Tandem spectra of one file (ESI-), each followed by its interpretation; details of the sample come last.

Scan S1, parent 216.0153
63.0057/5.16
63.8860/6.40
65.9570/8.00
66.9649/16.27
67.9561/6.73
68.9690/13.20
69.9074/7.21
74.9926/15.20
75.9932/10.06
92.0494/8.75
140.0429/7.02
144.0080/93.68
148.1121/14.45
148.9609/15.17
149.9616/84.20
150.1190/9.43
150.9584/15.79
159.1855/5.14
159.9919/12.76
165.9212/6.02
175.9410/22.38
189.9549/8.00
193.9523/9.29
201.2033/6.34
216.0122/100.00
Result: Reads as inorganic or metal-containing ion. (p = 0.80). It comes off at 748 s. Energy setting: 35.

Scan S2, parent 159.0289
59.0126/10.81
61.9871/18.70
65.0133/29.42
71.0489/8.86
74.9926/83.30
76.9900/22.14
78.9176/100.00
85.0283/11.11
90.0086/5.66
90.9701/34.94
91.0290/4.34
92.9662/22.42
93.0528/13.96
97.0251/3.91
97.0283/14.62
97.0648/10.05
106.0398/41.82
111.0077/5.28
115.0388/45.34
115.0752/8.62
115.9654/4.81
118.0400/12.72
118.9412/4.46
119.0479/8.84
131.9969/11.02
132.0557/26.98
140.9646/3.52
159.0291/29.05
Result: Precursor loses CO2 to 115.0388, C2H2O3 to 85.0283. It comes off at 751 s. Energy setting: 35.

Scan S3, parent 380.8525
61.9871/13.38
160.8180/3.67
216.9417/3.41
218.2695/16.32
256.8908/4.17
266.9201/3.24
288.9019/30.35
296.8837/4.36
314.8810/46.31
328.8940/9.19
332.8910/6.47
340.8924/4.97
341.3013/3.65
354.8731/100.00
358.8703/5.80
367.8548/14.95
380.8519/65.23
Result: Reads as inorganic or metal-containing ion. (p = 0.80). It comes off at 771 s. Energy setting: 35.

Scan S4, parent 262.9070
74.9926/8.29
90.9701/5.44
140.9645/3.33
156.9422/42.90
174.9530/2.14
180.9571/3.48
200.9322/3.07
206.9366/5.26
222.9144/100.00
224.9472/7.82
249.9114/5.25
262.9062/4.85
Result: Reads as inorganic or metal-containing ion. (p = 0.80). It comes off at 782 s. Energy setting: 35.

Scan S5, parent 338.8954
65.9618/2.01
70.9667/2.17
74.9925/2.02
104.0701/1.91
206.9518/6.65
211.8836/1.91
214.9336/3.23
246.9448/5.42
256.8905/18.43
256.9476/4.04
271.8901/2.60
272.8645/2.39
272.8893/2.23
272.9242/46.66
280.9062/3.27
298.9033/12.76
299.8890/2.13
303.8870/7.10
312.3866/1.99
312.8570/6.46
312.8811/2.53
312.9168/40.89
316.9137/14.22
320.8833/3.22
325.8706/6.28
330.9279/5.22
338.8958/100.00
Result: Reads as inorganic or metal-containing ion. (p = 0.80). It comes off at 784 s. Energy setting: 35.

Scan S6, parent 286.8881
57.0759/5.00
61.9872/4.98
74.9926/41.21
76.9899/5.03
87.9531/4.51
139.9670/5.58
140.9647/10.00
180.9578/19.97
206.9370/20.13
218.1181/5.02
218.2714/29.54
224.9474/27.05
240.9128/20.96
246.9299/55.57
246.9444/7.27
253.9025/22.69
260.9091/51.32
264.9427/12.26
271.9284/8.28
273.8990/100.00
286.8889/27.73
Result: Reads as inorganic or metal-containing ion. (p = 0.80). It comes off at 785 s. Energy setting: 35.

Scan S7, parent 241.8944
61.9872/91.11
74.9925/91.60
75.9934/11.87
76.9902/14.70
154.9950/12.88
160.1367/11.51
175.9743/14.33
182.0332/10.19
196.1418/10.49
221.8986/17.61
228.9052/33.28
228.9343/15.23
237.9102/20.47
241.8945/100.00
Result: Reads as inorganic or metal-containing ion. (p = 0.80). It comes off at 786 s. Energy setting: 35.

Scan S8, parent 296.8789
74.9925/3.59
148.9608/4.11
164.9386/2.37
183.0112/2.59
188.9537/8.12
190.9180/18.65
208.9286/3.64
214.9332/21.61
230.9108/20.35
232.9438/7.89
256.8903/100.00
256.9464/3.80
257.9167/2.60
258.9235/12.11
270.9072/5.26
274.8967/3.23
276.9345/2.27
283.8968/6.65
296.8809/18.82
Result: Reads as inorganic or metal-containing ion. (p = 0.80). It comes off at 791 s. Energy setting: 35.

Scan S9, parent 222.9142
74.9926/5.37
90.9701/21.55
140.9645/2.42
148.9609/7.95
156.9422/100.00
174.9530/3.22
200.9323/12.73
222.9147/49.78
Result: Reads as inorganic or metal-containing ion. (p = 0.80). It comes off at 793 s. Energy setting: 35.

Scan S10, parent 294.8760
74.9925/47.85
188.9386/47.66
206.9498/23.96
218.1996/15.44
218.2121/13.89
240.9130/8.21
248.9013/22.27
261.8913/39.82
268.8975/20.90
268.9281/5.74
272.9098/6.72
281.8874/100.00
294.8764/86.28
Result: Reads as inorganic or metal-containing ion. (p = 0.80). It comes off at 810 s. Energy setting: 35.

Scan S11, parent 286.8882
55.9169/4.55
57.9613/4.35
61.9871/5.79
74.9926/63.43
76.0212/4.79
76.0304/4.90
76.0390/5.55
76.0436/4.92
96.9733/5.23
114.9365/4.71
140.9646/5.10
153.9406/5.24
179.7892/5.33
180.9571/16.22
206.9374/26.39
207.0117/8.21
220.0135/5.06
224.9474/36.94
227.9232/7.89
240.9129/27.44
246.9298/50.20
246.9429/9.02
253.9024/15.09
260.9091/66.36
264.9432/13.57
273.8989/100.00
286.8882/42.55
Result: Reads as inorganic or metal-containing ion. (p = 0.80). It comes off at 813 s. Energy setting: 35.

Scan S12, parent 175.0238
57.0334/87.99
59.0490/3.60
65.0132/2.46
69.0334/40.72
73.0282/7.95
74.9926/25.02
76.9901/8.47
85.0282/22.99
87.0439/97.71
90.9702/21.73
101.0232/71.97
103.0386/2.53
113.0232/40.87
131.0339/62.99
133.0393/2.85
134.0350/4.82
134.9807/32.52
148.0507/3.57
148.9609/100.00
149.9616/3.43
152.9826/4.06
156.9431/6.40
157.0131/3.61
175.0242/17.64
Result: C6H7O6-; most likely C6H8O6 as [M-H]-. No structure assigned. It comes off at 813 s. Energy setting: 35.

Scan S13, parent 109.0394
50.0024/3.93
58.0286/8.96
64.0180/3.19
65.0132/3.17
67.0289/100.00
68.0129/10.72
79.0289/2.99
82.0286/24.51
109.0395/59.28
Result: Precursor loses HCN to 82.0286, C2H2O to 67.0289. It comes off at 825 s. Energy setting: 35.

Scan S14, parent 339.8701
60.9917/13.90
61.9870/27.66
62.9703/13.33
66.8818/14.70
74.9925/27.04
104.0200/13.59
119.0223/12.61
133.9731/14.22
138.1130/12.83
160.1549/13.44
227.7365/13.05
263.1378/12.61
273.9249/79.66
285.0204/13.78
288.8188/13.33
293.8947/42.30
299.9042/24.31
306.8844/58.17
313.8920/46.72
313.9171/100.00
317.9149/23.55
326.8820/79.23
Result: Reads as inorganic or metal-containing ion. (p = 0.65). It comes off at 826 s. Energy setting: 35.

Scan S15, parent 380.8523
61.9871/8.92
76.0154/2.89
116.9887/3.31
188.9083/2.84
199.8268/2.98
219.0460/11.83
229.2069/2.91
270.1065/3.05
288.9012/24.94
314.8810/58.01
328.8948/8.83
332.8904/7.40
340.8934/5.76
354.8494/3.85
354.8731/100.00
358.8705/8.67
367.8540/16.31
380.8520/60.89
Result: Reads as inorganic or metal-containing ion. (p = 0.80). It comes off at 835 s. Energy setting: 35.

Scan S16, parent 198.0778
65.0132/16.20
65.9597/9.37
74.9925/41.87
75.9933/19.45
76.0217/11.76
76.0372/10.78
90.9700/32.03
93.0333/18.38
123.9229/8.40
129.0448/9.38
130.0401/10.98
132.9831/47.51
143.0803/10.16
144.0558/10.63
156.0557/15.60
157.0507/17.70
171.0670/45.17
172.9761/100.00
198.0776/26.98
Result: Precursor loses HCN to 171.0670. Small ions: 171.0670 C8H11O4-. It comes off at 837 s. Energy setting: 35.

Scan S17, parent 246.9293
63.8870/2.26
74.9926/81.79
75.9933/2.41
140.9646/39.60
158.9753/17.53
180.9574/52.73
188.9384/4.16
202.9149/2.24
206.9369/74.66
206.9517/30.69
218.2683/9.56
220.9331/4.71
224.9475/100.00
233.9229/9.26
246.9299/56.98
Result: Reads as inorganic or metal-containing ion. (p = 0.80). It comes off at 840 s. Energy setting: 35.

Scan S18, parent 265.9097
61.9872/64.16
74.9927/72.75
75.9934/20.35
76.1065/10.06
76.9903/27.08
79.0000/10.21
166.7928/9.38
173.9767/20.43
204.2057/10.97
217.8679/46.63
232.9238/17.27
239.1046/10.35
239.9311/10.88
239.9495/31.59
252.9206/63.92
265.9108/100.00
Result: Reads as inorganic or metal-containing ion. (p = 0.80). It comes off at 843 s. Energy setting: 35.

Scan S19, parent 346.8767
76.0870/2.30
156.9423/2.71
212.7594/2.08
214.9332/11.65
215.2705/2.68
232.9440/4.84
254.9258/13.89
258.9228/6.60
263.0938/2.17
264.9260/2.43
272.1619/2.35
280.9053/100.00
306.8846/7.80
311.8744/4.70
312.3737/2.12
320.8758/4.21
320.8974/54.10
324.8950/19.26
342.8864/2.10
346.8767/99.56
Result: Reads as inorganic or metal-containing ion. (p = 0.80). It comes off at 846 s. Energy setting: 35.

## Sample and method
Acquired on: Q Exactive
Method: HILIC negative mode DDA
Run type: blank
Dataset: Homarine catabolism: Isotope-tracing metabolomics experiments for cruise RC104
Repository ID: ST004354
